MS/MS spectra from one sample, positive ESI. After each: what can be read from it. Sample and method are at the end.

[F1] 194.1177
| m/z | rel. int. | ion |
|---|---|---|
| 81.070 | 5 | C6H9+ |
| 93.070 | 4 | C7H9+ |
| 95.049 | 59 | C6H7O+ |
| 107.049 | 4 | C7H7O+ |
| 113.964 | 9 |  |
| 121.028 | 5 | C7H5O2+ |
| 123.080 | 8 | C8H11O+ |
| 131.974 | 5 |  |
| 135.044 | 58 | C8H7O2+ |
| 136.048 | 6 |  |
| 149.060 | 18 | C9H9O2+ |
| 150.055 | 11 | C8H8NO2+ |
| 167.070 | 77 |  |
| 168.074 | 3 |  |
| 178.050 | 17 |  |
| 194.118 | 100 | precursor |
ID: Ion C11H16NO2+, likely [M+H]+ of C11H15NO2; structure open. It comes off at 294 s.

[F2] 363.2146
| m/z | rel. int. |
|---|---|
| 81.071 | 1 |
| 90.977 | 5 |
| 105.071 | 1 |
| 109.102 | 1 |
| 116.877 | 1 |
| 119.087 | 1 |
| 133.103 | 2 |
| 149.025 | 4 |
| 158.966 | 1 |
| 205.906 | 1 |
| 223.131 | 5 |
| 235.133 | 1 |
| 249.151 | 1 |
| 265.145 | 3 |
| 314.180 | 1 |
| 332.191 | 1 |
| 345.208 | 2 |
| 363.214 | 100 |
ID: The ion is C19H32NaO5+. This scan alone may not settle the call. It comes off at 294 s.

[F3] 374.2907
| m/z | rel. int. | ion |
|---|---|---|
| 79.054 | 38 | C6H7+ |
| 81.070 | 76 | C6H9+ |
| 93.070 | 61 | C7H9+ |
| 95.086 | 57 | C7H11+ |
| 97.101 | 39 | C7H13+ |
| 107.086 | 64 | C8H11+ |
| 109.101 | 49 | C8H13+ |
| 118.050 | 84 |  |
| 125.096 | 45 | C8H13O+ |
| 133.101 | 89 | C10H13+ |
| 135.119 | 44 |  |
| 149.135 | 42 |  |
| 159.117 | 68 | C12H15+ |
| 173.117 | 60 | C9H17O3+ |
| 177.127 | 93 | C12H17O+ |
| 187.133 | 42 | C10H19O3+ |
| 241.180 | 100 | C14H25O3+ |
| 275.201 | 56 | C18H27O2+ |
ID: Best ion formula, uncertain: C20H40NO5+. This scan alone may not settle the call. It comes off at 295 s.

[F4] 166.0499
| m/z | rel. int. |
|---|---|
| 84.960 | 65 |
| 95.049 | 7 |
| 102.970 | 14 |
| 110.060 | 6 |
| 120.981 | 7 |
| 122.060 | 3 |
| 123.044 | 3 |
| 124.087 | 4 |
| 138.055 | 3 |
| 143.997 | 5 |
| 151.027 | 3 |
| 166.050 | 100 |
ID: Probably not a sample metabolite as such: calcium adduct ion, CaC2H12N3O3+. It comes off at 296 s.

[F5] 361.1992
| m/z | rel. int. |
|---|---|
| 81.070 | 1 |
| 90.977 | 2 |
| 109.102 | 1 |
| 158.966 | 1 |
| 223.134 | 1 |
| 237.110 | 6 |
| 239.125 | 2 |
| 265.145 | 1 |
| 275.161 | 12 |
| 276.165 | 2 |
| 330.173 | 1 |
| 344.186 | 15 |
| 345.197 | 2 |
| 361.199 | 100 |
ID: Best ion formula, uncertain: C19H30NaO5+. This scan alone may not settle the call. It comes off at 297 s.

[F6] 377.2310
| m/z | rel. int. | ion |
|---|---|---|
| 81.070 | 7 | C6H9+ |
| 93.070 | 6 | C7H9+ |
| 109.101 | 7 | C8H13+ |
| 125.096 | 6 | C8H13O+ |
| 135.117 | 11 | C10H15+ |
| 149.060 | 15 | C9H9O2+ |
| 150.063 | 6 |  |
| 159.117 | 7 | C12H15+ |
| 173.117 | 12 | C9H17O3+ |
| 177.127 | 7 | C12H17O+ |
| 187.133 | 8 | C10H19O3+ |
| 203.128 | 6 | C10H19O4+ |
| 209.115 | 9 | C10H18NaO3+ |
| 241.183 | 8 |  |
| 277.215 | 5 |  |
| 337.105 | 9 |  |
| 337.174 | 10 |  |
| 377.230 | 100 | precursor |
ID: Best ion formula, uncertain: C20H34NaO5+. This scan alone may not settle the call. It comes off at 299 s.

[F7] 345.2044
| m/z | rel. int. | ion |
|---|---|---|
| 141.071 | 1 |  |
| 145.065 | 2 | C10H9O+ |
| 157.065 | 1 | C11H9O+ |
| 169.067 | 1 |  |
| 173.060 | 2 | C11H9O2+ |
| 175.075 | 1 | C11H11O2+ |
| 183.080 | 2 | C13H11O+ |
| 183.117 | 2 | C14H15+ |
| 197.135 | 1 |  |
| 207.117 | 3 | C16H15+ |
| 225.128 | 4 | C16H17O+ |
| 226.131 | 1 |  |
| 253.127 | 1 |  |
| 257.153 | 2 | C17H21O2+ |
| 281.129 | 1 |  |
| 285.148 | 3 | C16H22NaO3+ |
| 313.148 | 3 |  |
| 345.204 | 100 | precursor |
ID: Best ion formula, uncertain: C19H30NaO4+. This ion alone may not settle the call. It comes off at 301 s.

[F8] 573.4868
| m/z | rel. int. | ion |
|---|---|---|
| 79.054 | 35 | C6H7+ |
| 81.070 | 78 | C6H9+ |
| 83.086 | 37 | C6H11+ |
| 85.101 | 37 | C6H13+ |
| 91.054 | 20 | C7H7+ |
| 93.070 | 55 | C7H9+ |
| 95.086 | 95 | C7H11+ |
| 97.101 | 24 | C7H13+ |
| 105.070 | 18 | C8H9+ |
| 107.086 | 29 | C8H11+ |
| 109.101 | 52 | C8H13+ |
| 121.101 | 35 | C9H13+ |
| 123.117 | 22 | C9H15+ |
| 135.117 | 19 | C10H15+ |
| 239.237 | 30 | C16H31O+ |
| 313.273 | 99 | C19H37O3+ |
| 314.276 | 16 |  |
| 573.487 | 100 | precursor |
ID: Best ion formula, uncertain: C37H65O4+. It comes off at 308 s.

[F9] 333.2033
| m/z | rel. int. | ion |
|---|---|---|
| 79.055 | 3 | C6H7+ |
| 81.070 | 9 | C6H9+ |
| 83.049 | 3 | C5H7O+ |
| 91.054 | 8 | C7H7+ |
| 93.070 | 5 | C7H9+ |
| 95.086 | 8 | C7H11+ |
| 105.071 | 3 |  |
| 107.087 | 3 |  |
| 109.101 | 5 | C8H13+ |
| 119.087 | 3 |  |
| 121.103 | 3 |  |
| 131.087 | 3 |  |
| 133.101 | 4 | C10H13+ |
| 145.103 | 3 |  |
| 159.083 | 5 |  |
| 179.073 | 4 |  |
| 303.200 | 3 |  |
| 333.203 | 100 | precursor |
ID: Ion C18H30NaO4+, likely [M+Na]+ of C18H30O4; structure open. This scan alone may not settle the call. It comes off at 309 s.

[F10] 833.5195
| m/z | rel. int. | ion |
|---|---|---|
| 79.054 | 19 | C6H7+ |
| 81.070 | 37 | C6H9+ |
| 83.086 | 14 | C6H11+ |
| 85.101 | 15 | C6H13+ |
| 91.054 | 10 | C7H7+ |
| 93.070 | 24 | C7H9+ |
| 95.086 | 44 | C7H11+ |
| 107.086 | 14 | C8H11+ |
| 109.101 | 21 | C8H13+ |
| 121.101 | 16 | C9H13+ |
| 135.117 | 10 | C10H15+ |
| 195.003 | 15 |  |
| 261.221 | 12 | C18H29O+ |
| 313.273 | 31 | C19H37O3+ |
| 335.258 | 14 | C21H35O3+ |
| 573.488 | 100 | C37H65O4+ |
| 574.491 | 44 |  |
| 575.497 | 8 |  |
ID: A weak lead: PI 34:3, C43H77O13P, [M+H]+. It comes off at 309 s.

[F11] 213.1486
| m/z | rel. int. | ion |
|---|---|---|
| 79.054 | 31 | C6H7+ |
| 81.034 | 7 | C5H5O+ |
| 81.070 | 16 | C6H9+ |
| 83.049 | 10 | C5H7O+ |
| 91.054 | 9 | C7H7+ |
| 93.070 | 40 | C7H9+ |
| 95.086 | 6 | C7H11+ |
| 97.065 | 16 | C6H9O+ |
| 97.101 | 6 | C7H13+ |
| 107.086 | 32 | C8H11+ |
| 119.086 | 8 | C9H11+ |
| 121.101 | 14 | C9H13+ |
| 133.101 | 5 | C10H13+ |
| 135.117 | 100 | C10H15+ |
| 136.120 | 13 |  |
| 145.101 | 18 | C11H13+ |
| 163.112 | 14 | C11H15O+ |
| 181.122 | 17 | C11H17O2+ |
ID: Ion C12H21O3+, likely [M+H]+ of C12H20O3; structure open. It comes off at 311 s.

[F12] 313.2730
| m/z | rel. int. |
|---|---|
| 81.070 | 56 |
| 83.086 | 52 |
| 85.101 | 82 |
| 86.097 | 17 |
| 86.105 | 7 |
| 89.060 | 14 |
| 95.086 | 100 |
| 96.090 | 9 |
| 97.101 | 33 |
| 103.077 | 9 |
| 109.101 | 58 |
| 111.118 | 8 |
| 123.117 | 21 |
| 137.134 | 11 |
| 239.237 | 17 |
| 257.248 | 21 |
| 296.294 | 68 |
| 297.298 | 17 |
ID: By mass alone: 123.117 C9H15+, 109.101 C8H13+, 97.101 C7H13+, 95.086 C7H11+, 89.060 C4H9O2+, 86.097 C5H12N+, 85.101 C6H13+, 83.086 C6H11+, 81.070 C6H9+. Possible markers: 86.097 (leucine or isoleucine immonium). It comes off at 311 s.

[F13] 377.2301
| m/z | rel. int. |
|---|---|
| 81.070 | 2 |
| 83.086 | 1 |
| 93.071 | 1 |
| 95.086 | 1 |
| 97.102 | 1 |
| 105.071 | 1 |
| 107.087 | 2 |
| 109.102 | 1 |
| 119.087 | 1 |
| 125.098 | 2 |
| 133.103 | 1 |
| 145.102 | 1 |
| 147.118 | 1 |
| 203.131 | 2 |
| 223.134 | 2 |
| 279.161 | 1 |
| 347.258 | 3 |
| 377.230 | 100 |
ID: Best ion formula, uncertain: C20H34NaO5+. This scan alone may not settle the call. It comes off at 313 s.

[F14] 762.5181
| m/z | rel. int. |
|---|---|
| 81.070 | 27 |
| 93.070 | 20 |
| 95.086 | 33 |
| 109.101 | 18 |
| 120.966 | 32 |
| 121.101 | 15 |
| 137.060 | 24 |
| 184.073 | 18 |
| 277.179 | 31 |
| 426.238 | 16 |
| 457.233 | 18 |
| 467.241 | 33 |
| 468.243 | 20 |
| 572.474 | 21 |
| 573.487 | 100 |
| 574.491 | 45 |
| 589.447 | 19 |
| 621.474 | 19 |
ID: By mass alone: 121.101 C9H13+, 109.101 C8H13+, 95.086 C7H11+, 93.070 C7H9+, 81.070 C6H9+. It comes off at 315 s.

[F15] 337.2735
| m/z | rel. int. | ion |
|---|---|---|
| 79.054 | 14 | C6H7+ |
| 81.070 | 73 | C6H9+ |
| 83.086 | 28 | C6H11+ |
| 91.054 | 11 | C7H7+ |
| 93.070 | 22 | C7H9+ |
| 95.086 | 70 | C7H11+ |
| 97.101 | 18 | C7H13+ |
| 105.070 | 9 | C8H9+ |
| 107.086 | 16 | C8H11+ |
| 109.101 | 33 | C8H13+ |
| 119.086 | 11 | C9H11+ |
| 121.101 | 15 | C9H13+ |
| 123.117 | 14 | C9H15+ |
| 133.101 | 14 | C10H13+ |
| 135.117 | 8 | C10H15+ |
| 147.117 | 8 | C11H15+ |
| 161.132 | 7 | C12H17+ |
| 337.273 | 100 | precursor |
ID: A weak lead: MG 18:2, C21H38O4, [M+H-H2O]+. It comes off at 315 s.

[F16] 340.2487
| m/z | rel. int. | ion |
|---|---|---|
| 79.054 | 6 | C6H7+ |
| 81.070 | 8 | C6H9+ |
| 83.086 | 7 | C6H11+ |
| 93.070 | 7 | C7H9+ |
| 95.086 | 5 | C7H11+ |
| 97.101 | 13 | C7H13+ |
| 105.070 | 4 | C8H9+ |
| 107.086 | 9 | C8H11+ |
| 119.086 | 5 | C9H11+ |
| 125.096 | 16 | C8H13O+ |
| 131.086 | 5 | C10H11+ |
| 135.080 | 4 | C9H11O+ |
| 203.128 | 4 | C10H19O4+ |
| 223.133 | 9 | C13H19O3+ |
| 273.185 | 7 | C18H25O2+ |
| 291.195 | 100 | C18H27O3+ |
| 292.198 | 24 |  |
| 305.210 | 9 | C19H29O3+ |
ID: A weak lead: FA 18:4;O2 methyl ester, C19H30O4, [M+NH4]+. It comes off at 320 s.

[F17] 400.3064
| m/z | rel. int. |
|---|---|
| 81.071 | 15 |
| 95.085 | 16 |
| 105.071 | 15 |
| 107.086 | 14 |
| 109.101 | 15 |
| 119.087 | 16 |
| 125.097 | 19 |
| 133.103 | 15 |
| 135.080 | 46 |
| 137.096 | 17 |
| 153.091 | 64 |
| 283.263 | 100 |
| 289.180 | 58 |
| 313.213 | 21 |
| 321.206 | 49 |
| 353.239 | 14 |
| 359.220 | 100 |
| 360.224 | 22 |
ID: Ion C22H42NO5+, likely [M+NH4]+ of C22H38O5; structure open. It comes off at 320 s.

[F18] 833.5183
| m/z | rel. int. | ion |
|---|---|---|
| 79.054 | 18 | C6H7+ |
| 81.070 | 43 | C6H9+ |
| 83.086 | 18 | C6H11+ |
| 85.101 | 17 | C6H13+ |
| 93.070 | 29 | C7H9+ |
| 95.086 | 49 | C7H11+ |
| 97.101 | 11 | C7H13+ |
| 107.086 | 16 | C8H11+ |
| 109.101 | 24 | C8H13+ |
| 121.101 | 19 | C9H13+ |
| 123.117 | 11 | C9H15+ |
| 135.117 | 12 | C10H15+ |
| 261.221 | 12 | C18H29O+ |
| 313.273 | 30 | C19H37O3+ |
| 335.258 | 15 | C21H35O3+ |
| 573.488 | 100 | C37H65O4+ |
| 574.491 | 47 |  |
| 575.500 | 18 | C37H67O4+ |
ID: A weak lead: PI 34:3, C43H77O13P, [M+H]+. It comes off at 324 s.

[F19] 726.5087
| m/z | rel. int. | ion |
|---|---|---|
| 79.054 | 20 | C6H7+ |
| 81.070 | 43 | C6H9+ |
| 91.054 | 9 | C7H7+ |
| 93.070 | 30 | C7H9+ |
| 95.086 | 38 | C7H11+ |
| 105.070 | 11 | C8H9+ |
| 107.086 | 18 | C8H11+ |
| 109.101 | 19 | C8H13+ |
| 119.085 | 11 | C9H11+ |
| 121.101 | 20 | C9H13+ |
| 133.101 | 10 | C10H13+ |
| 135.117 | 13 | C10H15+ |
| 147.117 | 9 | C11H15+ |
| 169.026 | 10 | C4H10O5P+ |
| 596.476 | 11 |  |
| 597.487 | 100 |  |
| 598.491 | 56 |  |
| 599.495 | 10 |  |
ID: [M+NH4]+ of C40H69O8P; a weak lead is CCC=CCC=CCC=CCCCCCCCC(=O)OC(COC(=O)CCCCCCCC=CCC=CCCCCC)COP(=O)(O)OC or something close to it. Class: Glycerophospholipids. It comes off at 324 s.
Structure candidates for C40H69O8P [M+NH4]+, most likely first: CCC=CCC=CCC=CCCCCCCCC(=O)OC(COC(=O)CCCCCCCC=CCC=CCCCCC)COP(=O)(O)OC: 65%; CCC=CCC=CCC=CCCCCCCCCCC(=O)OC(COC(=O)CCCCCCCC=CCC=CCCC)COP(=O)(O)OC: 4%; none of these: 31%

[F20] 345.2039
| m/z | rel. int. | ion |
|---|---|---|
| 81.070 | 1 | C6H9+ |
| 93.071 | 1 | C7H9+ |
| 95.085 | 2 | C7H11+ |
| 105.071 | 1 | C8H9+ |
| 107.087 | 1 | C8H11+ |
| 109.102 | 1 |  |
| 113.097 | 1 |  |
| 119.087 | 1 |  |
| 121.101 | 1 | C9H13+ |
| 133.102 | 1 |  |
| 139.113 | 1 |  |
| 147.119 | 1 |  |
| 263.129 | 1 |  |
| 277.217 | 1 | C18H29O2+ |
| 295.226 | 2 |  |
| 327.193 | 8 | C19H28NaO3+ |
| 328.196 | 2 |  |
| 345.204 | 100 | precursor |
ID: Ion C19H30NaO4+, likely [M+Na]+ of C19H30O4; structure open. It comes off at 324 s.

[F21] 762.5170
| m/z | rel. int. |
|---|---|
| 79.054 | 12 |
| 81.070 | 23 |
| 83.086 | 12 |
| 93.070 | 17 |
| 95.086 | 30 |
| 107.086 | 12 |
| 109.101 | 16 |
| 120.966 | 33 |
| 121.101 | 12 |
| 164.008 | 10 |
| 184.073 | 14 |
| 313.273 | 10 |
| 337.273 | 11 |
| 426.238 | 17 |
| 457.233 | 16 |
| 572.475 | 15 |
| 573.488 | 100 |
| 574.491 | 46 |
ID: By mass alone: 121.101 C9H13+, 109.101 C8H13+, 107.086 C8H11+, 95.086 C7H11+, 93.070 C7H9+, 83.086 C6H11+, 81.070 C6H9+, 79.054 C6H7+. It comes off at 327 s.

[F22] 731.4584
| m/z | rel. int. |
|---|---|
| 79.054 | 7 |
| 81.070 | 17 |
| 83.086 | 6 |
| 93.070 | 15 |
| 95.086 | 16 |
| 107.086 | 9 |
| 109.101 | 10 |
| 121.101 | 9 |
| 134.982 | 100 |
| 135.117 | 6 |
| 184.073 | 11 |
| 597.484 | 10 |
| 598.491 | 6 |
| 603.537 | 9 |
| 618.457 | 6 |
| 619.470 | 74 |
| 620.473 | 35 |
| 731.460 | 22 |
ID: By mass alone: 135.117 C10H15+, 121.101 C9H13+, 109.101 C8H13+, 107.086 C8H11+, 95.086 C7H11+, 93.070 C7H9+, 83.086 C6H11+, 81.070 C6H9+, 79.054 C6H7+. It comes off at 329 s.

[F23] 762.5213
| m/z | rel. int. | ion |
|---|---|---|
| 79.054 | 12 | C6H7+ |
| 81.070 | 24 | C6H9+ |
| 83.086 | 13 | C6H11+ |
| 93.070 | 17 | C7H9+ |
| 95.086 | 29 | C7H11+ |
| 107.086 | 9 | C8H11+ |
| 109.101 | 14 | C8H13+ |
| 120.966 | 36 |  |
| 121.101 | 12 | C9H13+ |
| 135.117 | 9 | C10H15+ |
| 164.008 | 10 | C2H8NNaO4P+ |
| 184.074 | 12 |  |
| 337.273 | 13 |  |
| 426.238 | 19 |  |
| 457.233 | 19 |  |
| 572.476 | 16 | C31H68NNaO4P+ |
| 573.488 | 100 |  |
| 574.491 | 44 |  |
ID: Best ion formula, uncertain: C38H78NNaO10P+. This ion alone may not settle the call. It comes off at 333 s.

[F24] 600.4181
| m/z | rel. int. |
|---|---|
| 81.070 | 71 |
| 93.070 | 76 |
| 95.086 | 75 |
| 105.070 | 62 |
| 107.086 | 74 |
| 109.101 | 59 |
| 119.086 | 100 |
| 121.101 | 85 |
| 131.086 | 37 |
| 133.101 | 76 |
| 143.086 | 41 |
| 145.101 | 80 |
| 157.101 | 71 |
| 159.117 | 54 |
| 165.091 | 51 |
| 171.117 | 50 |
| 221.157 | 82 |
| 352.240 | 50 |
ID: By mass alone: 171.117 C13H15+, 159.117 C12H15+, 157.101 C12H13+, 145.101 C11H13+, 143.086 C11H11+, 133.101 C10H13+, 131.086 C10H11+, 121.101 C9H13+, 119.086 C9H11+, 109.101 C8H13+, 107.086 C8H11+, 105.070 C8H9+, 95.086 C7H11+, 93.070 C7H9+, 81.070 C6H9+. It comes off at 334 s.

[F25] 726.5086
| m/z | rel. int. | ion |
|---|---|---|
| 79.054 | 19 | C6H7+ |
| 81.070 | 43 | C6H9+ |
| 83.086 | 8 | C6H11+ |
| 91.054 | 11 | C7H7+ |
| 93.070 | 30 | C7H9+ |
| 95.086 | 39 | C7H11+ |
| 105.070 | 9 | C8H9+ |
| 107.086 | 19 | C8H11+ |
| 109.101 | 20 | C8H13+ |
| 119.086 | 10 | C9H11+ |
| 121.101 | 21 | C9H13+ |
| 123.117 | 7 | C9H15+ |
| 133.101 | 10 | C10H13+ |
| 135.117 | 13 | C10H15+ |
| 169.026 | 12 | C4H10O5P+ |
| 597.488 | 100 |  |
| 598.491 | 50 |  |
| 599.495 | 8 |  |
ID: [M+NH4]+ of C40H69O8P; a weak lead is CCC=CCC=CCC=CCCCCCCCC(=O)OC(COC(=O)CCCCCCCC=CCC=CCCCCC)COP(=O)(O)OC or something close to it. Class: Glycerophospholipids. It comes off at 335 s.
Structure candidates for C40H69O8P [M+NH4]+, most likely first: CCC=CCC=CCC=CCCCCCCCC(=O)OC(COC(=O)CCCCCCCC=CCC=CCCCCC)COP(=O)(O)OC: 65%; CCC=CCC=CCC=CCCCCCCCCCC(=O)OC(COC(=O)CCCCCCCC=CCC=CCCC)COP(=O)(O)OC: 4%; none of these: 31%

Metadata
Organism: Zea mays with Bacillus subtilis
Instrument: Q-Exactive
Preparation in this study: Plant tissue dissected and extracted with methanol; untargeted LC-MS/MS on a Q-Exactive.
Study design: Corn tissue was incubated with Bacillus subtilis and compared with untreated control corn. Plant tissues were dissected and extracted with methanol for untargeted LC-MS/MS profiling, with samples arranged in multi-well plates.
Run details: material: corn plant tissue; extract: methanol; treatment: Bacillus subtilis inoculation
Dataset: Corn-Bacillus Interaction V
